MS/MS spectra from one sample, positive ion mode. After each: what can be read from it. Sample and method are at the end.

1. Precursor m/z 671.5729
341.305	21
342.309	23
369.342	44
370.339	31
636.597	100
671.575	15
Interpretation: Ion formula probably C47H75O2+. A better scan would help confirm this. Some main peaks are unassigned, so the spectrum may be mixed. Retention time: 9.2 min.

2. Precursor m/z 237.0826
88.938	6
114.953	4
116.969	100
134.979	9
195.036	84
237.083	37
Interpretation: Reads as calcium adduct ion (CaC8H21O3S+). Confidence 0.93. Retention time: 9.3 min.

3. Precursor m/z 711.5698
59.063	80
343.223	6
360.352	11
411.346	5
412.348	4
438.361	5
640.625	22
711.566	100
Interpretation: The ion is C47H76NaO3+. Another ion of the same compound would help confirm this. Retention time: 9.3 min.

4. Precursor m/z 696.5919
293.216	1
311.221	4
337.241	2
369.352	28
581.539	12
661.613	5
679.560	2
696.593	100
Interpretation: Ion formula probably C45H78NO4+. Confidence 0.83. Retention time: 9.3 min.
Peak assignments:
  696.593 C45H78NO4+ precursor
  369.352 C27H45+
  311.221 C18H31O4+

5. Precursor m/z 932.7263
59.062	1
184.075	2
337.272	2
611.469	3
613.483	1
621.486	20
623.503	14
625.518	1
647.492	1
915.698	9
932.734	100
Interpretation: Ion formula probably C59H98NO7+. Confidence 0.59. Retention time: 9.4 min.
Peak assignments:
  932.734 C59H98NO7+ precursor
  647.492 C39H67O7+
  625.518 C41H69O4+
  623.503 C41H67O4+
  621.486 C41H65O4+
  613.483 C39H65O5+
  611.469 C39H63O5+
  337.272 C21H37O3+
  184.075 C12H10NO+

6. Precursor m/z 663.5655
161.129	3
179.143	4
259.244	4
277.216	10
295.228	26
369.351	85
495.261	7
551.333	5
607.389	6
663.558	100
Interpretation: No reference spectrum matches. Candidate ion formulas, none certain: C40H75N2O5+ (score 0.18, explains 69%). Retention time: 9.5 min.

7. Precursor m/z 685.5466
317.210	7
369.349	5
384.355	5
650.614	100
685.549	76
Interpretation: Ion formula probably C45H74NaO3+. Another ion of the same compound would help confirm this. Some main peaks are unassigned, so the spectrum may be mixed. Retention time: 9.5 min.

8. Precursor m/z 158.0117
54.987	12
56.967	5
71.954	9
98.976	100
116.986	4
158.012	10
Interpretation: Likely inorganic or metal-containing ion. Confidence 0.80. Retention time: 9.6 min.

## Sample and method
Organism or sample type: Homo sapiens
Study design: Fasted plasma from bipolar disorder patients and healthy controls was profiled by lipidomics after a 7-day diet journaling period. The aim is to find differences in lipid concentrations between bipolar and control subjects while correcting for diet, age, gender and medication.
Material: fasted plasma
Method: positive mode QTOF
Clinical group: healthy control
Project: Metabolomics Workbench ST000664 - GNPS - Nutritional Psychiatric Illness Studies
Keywords: Metabolomics Workbench, ST000664, MS analysis
